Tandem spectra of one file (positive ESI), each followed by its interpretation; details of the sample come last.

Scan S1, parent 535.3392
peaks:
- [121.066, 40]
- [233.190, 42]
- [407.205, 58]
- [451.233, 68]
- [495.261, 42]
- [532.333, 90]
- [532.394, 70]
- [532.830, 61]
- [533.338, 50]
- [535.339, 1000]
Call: No confident formula. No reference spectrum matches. Elutes at 457 s.

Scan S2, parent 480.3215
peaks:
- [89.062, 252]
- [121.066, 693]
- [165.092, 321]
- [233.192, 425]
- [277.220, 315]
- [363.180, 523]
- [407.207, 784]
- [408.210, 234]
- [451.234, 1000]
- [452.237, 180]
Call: No confident formula. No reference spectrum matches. Elutes at 460 s.

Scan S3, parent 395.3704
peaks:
- [95.087, 291, "C7H11+"]
- [105.071, 262, "C8H9+"]
- [131.086, 299, "C10H11+"]
- [133.103, 422, "C10H13+"]
- [145.102, 1000, "C11H13+"]
- [147.117, 417, "C11H15+"]
- [157.102, 337, "C12H13+"]
- [159.118, 816, "C12H15+"]
- [173.134, 300, "C13H17+"]
- [395.370, 564, "C29H47+ (precursor)"]
Call: Ion formula probably C29H47+. Elutes at 462 s.
Chance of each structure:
- Ikshusterol, CCC(CCC(C)C1CCC2C3C(O)C=C4CC(O)CCC4(C)C3CCC12C)C(C)C as [M+H-2H2O]+ (19%)
- Stigmast-4-ene-3,6-diol, CCC(CCC(C)C1CCC2C3CC(O)C4=CC(O)CCC4(C)C3CCC12C)C(C)C as [M+H-2H2O]+ (4%)
- CCC(CCC(C)C1CCC2C3C=CC4=CC=CCC4(C)C3CCC12C)C(C)C as [M+H]+ (4%)
- not listed (73%)

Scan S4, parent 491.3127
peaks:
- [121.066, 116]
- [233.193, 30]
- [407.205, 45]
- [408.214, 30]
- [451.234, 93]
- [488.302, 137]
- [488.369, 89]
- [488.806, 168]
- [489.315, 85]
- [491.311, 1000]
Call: No confident formula. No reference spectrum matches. Elutes at 462 s.

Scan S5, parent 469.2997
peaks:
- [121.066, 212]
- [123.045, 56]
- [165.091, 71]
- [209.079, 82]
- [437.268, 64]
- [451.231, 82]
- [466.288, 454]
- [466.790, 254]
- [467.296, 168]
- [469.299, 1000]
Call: No confident formula. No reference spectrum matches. Elutes at 463 s.

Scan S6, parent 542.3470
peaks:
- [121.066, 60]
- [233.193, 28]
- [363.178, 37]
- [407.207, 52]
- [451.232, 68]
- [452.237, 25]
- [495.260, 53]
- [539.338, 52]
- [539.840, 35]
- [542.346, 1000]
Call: No confident formula. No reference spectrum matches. Elutes at 470 s.

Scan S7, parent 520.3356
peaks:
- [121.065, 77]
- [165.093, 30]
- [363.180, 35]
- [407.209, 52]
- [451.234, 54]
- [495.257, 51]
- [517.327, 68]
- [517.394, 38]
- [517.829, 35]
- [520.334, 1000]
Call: No confident formula. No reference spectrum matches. Elutes at 471 s.

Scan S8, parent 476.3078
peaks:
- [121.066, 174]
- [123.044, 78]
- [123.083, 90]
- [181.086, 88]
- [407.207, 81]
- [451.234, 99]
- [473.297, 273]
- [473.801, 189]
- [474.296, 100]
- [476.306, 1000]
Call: No confident formula. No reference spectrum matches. Elutes at 477 s.

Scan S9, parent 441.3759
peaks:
- [95.087, 50, "C7H11+"]
- [123.042, 73]
- [123.117, 51, "C9H15+"]
- [149.097, 70, "C10H13O+"]
- [149.132, 50, "C11H17+"]
- [177.166, 62, "C13H21+"]
- [233.192, 80, "C16H25O+"]
- [235.170, 54, "C15H23O2+"]
- [287.238, 110, "C20H31O+"]
- [441.376, 1000, "C30H49O2+ (precursor)"]
Call: Likely 11-oxo-alpha-amyrin, CC1CCC2(C)CCC3(C)C(=CC(=O)C4C5(C)CCC(O)C(C)(C)C5CCC43C)C2C1C or a close isomer (C30H48O2, [M+H]+). This scan alone may not settle the call. Elutes at 530 s.
Chance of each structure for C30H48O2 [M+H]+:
- 11-oxo-alpha-amyrin, CC1CCC2(C)CCC3(C)C(=CC(=O)C4C5(C)CCC(O)C(C)(C)C5CCC43C)C2C1C (28%)
- 11-oxo-beta-amyrin, CC1(C)CCC2(C)CCC3(C)C(=CC(=O)C4C5(C)CCC(O)C(C)(C)C5CCC43C)C2C1 (11%)
- not listed (61%)

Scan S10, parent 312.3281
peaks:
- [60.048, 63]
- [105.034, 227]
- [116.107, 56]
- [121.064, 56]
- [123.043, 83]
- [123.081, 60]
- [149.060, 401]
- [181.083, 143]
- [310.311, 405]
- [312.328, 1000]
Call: Ion formula probably C20H42NO+. Elutes at 542 s.

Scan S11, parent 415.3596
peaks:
- [95.087, 153, "C7H11+"]
- [123.042, 123]
- [135.117, 103, "C10H15+"]
- [157.102, 122, "C12H13+"]
- [159.117, 153, "C12H15+"]
- [175.113, 181, "C12H15O+"]
- [223.097, 118]
- [379.336, 182, "C28H43+ (loss of 2 H2O)"]
- [397.348, 281, "C28H45O+ (loss of H2O)"]
- [415.360, 1000, "C28H47O2+ (precursor)"]
Call: Ion formula probably C28H47O2+. Elutes at 546 s.
Chance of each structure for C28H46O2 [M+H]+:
- Ergosta-5,24(28)-diene-3,7-diol, C=C(CCC(C)C1CCC2C3C(O)C=C4CC(O)CCC4(C)C3CCC12C)C(C)C (7%)
- 24-methylene-cholest-5-en-3beta,19-diol, C=C(CCC(C)C1CCC2C3CC=C4CC(O)CCC4(CO)C3CCC12C)C(C)C (4%)
- CC(C)=C(C)CCC(C)C1C(O)CC2C3CC=C4CC(O)CCC4(C)C3CCC21C (4%)
- not listed (85%)

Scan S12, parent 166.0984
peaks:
- [83.060, 114, "C4H7N2+ (loss of C4H5NO)"]
- [103.055, 119]
- [105.070, 200]
- [106.072, 50]
- [124.088, 1000, "C6H10N3+ (loss of C2H2O)"]
- [125.090, 60]
Call: Ion formula probably C8H12N3O+. Elutes at 547 s.

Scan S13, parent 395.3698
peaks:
- [105.071, 327, "C8H9+"]
- [109.102, 322, "C8H13+"]
- [131.086, 347, "C10H11+"]
- [133.102, 435, "C10H13+"]
- [145.102, 1000, "C11H13+"]
- [147.118, 448, "C11H15+"]
- [159.118, 901, "C12H15+"]
- [161.133, 320, "C12H17+"]
- [173.133, 300, "C13H17+"]
- [395.369, 706, "C29H47+ (precursor)"]
Call: C29H47+; most likely C29H50O2 as [M+H-2H2O]+. No structure assigned. Elutes at 550 s.

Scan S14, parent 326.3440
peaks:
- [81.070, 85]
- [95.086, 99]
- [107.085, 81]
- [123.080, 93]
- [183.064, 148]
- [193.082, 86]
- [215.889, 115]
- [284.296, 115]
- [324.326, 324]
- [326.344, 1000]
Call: Composition C21H44NO+; not identified further. This scan alone may not settle the call. Elutes at 564 s.

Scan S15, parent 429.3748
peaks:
- [95.086, 240, "C7H11+"]
- [107.087, 175, "C8H11+"]
- [121.064, 185, "C8H9O+"]
- [123.043, 288]
- [135.119, 196, "C10H15+"]
- [149.133, 191, "C11H17+"]
- [175.112, 220, "C12H15O+"]
- [393.352, 180, "C29H45+ (loss of 2 H2O)"]
- [411.367, 182, "C29H47O+ (loss of H2O)"]
- [429.374, 1000, "C29H49O2+ (precursor)"]
Call: Composition C29H49O2+; not identified further. Class: Steroids and steroid derivatives. Elutes at 568 s.
Chance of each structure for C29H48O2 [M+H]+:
- CCC(CCC(C)C1CCC2C3CCC4=CC(=O)C(O)CC4(C)C3CCC12C)C(C)C (10%)
- 1alpha-Hydroxyvitamin D5, C=C1C(=CC=C2CCCC3(C)C2CCC3C(C)CCC(CC)C(C)C)CC(O)CC1O (6%)
- CCC(CCC(C)C1CCC2C3C(=O)C=C4CC(O)CCC4(C)C3CCC12C)C(C)C (5%)
- Stigmastane-3,6-dione, CCC(CCC(C)C1CCC2C3CC(=O)C4CC(=O)CCC4(C)C3CCC12C)C(C)C (4%)
- CCC(CCC(C)C1CCC2C3CCC4=CC(=O)CC(O)C4(C)C3CCC12C)C(C)C (3%)
- not listed (72%)

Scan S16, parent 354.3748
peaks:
- [60.047, 12]
- [71.087, 11]
- [88.077, 26, "C4H10NO+"]
- [95.087, 9]
- [102.091, 26, "C5H12NO+"]
- [109.100, 11]
- [158.154, 10]
- [284.296, 427, "C18H38NO+ (loss of C5H10)"]
- [285.300, 82]
- [354.375, 1000, "C23H48NO+ (precursor)"]
Call: C23H48NO+; most likely C23H47NO as [M+H]+. No structure assigned. Elutes at 569 s.
Chance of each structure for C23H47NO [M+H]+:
- amylamine-C18:0, CCCCCCCCCCCCCCCCCC(=O)NCCCCC (30%)
- N-(3-methylbutyl)octadecanamide, CCCCCCCCCCCCCCCCCC(=O)NCCC(C)C (14%)
- CCCCCNC(=O)CCCCCCCCCCCCCCC(C)C (in silico) (5%)
- CCCCCCCCCCCCCCCCCC(=O)NCC(C)CC (in silico) (4%)
- not listed (47%)

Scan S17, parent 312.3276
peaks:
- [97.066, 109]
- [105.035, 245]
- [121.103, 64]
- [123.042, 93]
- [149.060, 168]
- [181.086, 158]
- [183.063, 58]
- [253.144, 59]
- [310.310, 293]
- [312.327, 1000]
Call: Ion formula probably C20H42NO+. Elutes at 574 s.

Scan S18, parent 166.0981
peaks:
- [77.039, 42, "C6H5+ (loss of C2H7N3O)"]
- [83.061, 156, "C4H7N2+ (loss of C4H5NO)"]
- [103.056, 106]
- [105.070, 179]
- [106.076, 35]
- [107.059, 35]
- [121.074, 32]
- [124.087, 1000, "C6H10N3+ (loss of C2H2O)"]
- [125.087, 77]
- [150.067, 31]
Call: Ion formula probably C8H12N3O+. Elutes at 578 s.

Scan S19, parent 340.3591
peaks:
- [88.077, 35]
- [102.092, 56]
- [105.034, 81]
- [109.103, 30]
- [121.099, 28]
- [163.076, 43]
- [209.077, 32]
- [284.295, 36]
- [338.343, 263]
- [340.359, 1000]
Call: Composition C22H46NO+; not identified further. This scan alone may not settle the call. Elutes at 584 s.

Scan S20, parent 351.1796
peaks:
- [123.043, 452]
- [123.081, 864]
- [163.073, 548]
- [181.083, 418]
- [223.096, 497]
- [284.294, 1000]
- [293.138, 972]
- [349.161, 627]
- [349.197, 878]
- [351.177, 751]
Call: Ion formula probably C19H27O6+. This scan alone may not settle the call. Elutes at 594 s.

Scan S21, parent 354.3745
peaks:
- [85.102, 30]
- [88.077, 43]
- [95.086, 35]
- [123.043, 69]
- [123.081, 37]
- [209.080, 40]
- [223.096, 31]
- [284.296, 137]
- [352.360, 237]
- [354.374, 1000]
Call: Ion formula probably C23H48NO+. Elutes at 602 s.

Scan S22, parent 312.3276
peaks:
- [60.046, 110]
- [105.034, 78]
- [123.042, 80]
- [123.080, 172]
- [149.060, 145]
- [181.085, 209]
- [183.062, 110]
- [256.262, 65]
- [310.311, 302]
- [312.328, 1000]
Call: C20H42NO+; most likely C20H41NO as [M+H]+. No structure assigned. Elutes at 603 s.

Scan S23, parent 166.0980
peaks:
- [79.054, 45, "C6H7+ (loss of C2H5N3O)"]
- [83.062, 146, "C4H7N2+ (loss of C4H5NO)"]
- [84.046, 48, "C4H6NO+ (loss of C4H6N2)"]
- [103.055, 120]
- [105.070, 472]
- [106.074, 82]
- [107.060, 32]
- [123.084, 43]
- [124.088, 1000, "C6H10N3+ (loss of C2H2O)"]
- [125.090, 59]
Call: Ion formula probably C8H12N3O+. Elutes at 610 s.

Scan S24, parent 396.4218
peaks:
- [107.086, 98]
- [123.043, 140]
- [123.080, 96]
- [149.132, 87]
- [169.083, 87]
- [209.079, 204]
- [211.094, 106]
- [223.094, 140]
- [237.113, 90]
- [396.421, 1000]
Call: No confident formula. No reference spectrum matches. Elutes at 613 s.

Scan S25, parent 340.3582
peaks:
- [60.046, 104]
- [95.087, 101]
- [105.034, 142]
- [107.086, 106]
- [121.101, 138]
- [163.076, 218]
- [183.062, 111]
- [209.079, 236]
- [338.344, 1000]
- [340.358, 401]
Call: Composition C22H46NO+; not identified further. This scan alone may not settle the call. Elutes at 617 s.

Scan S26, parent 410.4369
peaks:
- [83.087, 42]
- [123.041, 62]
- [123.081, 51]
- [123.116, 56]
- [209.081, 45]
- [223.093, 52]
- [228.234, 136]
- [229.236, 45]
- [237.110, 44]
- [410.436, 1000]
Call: By mass alone: 83.087 C6H11+. No confident formula. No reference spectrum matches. Elutes at 625 s.

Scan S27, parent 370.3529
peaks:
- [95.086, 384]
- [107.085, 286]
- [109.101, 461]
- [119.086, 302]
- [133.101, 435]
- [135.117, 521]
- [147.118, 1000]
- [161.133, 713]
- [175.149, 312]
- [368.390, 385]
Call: No confident formula. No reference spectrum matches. Elutes at 625 s.

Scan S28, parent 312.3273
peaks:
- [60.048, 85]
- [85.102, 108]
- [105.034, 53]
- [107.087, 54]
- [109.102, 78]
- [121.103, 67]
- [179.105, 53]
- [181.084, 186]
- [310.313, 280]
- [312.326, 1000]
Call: Ion formula probably C20H42NO+. This scan alone may not settle the call. Elutes at 634 s.

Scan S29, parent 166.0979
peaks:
- [83.061, 128, "C4H7N2+ (loss of C4H5NO)"]
- [84.046, 27]
- [95.051, 31]
- [103.054, 71]
- [105.070, 221]
- [107.062, 42, "C6H7N2+ (loss of C2H5NO)"]
- [123.059, 27]
- [124.087, 1000, "C6H10N3+ (loss of C2H2O)"]
- [125.090, 47]
- [166.100, 26]
Call: Ion formula probably C8H12N3O+. Elutes at 640 s.

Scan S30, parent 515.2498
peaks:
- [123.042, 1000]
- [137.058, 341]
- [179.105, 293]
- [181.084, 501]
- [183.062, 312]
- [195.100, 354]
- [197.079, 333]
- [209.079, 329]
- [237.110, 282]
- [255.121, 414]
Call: No confident formula. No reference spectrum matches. Elutes at 659 s.

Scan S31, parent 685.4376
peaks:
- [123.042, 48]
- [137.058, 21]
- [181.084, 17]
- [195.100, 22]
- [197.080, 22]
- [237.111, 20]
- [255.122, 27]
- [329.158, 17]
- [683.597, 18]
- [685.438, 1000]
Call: Composition C42H63NaO4P+; not identified further. Another ion of the same compound would help confirm this. Elutes at 667 s.

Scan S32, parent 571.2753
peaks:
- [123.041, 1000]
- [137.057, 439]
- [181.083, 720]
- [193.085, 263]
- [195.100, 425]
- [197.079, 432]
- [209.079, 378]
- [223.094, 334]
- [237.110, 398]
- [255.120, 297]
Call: Formula candidates: C26H44NaO12+ (score 0.11, explains 100%). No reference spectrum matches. Elutes at 719 s.

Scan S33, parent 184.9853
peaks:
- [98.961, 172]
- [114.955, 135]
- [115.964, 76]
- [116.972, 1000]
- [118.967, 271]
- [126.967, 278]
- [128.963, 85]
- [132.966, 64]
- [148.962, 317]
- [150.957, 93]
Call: Likely inorganic or metal-containing ion. Elutes at 733 s.

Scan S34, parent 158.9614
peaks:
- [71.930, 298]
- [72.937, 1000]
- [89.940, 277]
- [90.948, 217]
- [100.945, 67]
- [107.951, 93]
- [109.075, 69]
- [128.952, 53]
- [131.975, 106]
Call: Likely inorganic or metal-containing ion. Elutes at 745 s.

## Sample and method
Source: Homo sapiens
Instrument: maXis
Preparation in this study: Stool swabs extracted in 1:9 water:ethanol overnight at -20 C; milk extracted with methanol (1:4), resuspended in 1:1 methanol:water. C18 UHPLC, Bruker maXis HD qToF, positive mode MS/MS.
Sample: material: infant stool; method: C18 RP-UHPLC, positive mode, Bruker maXis; clinical group: preterm infant
Dataset: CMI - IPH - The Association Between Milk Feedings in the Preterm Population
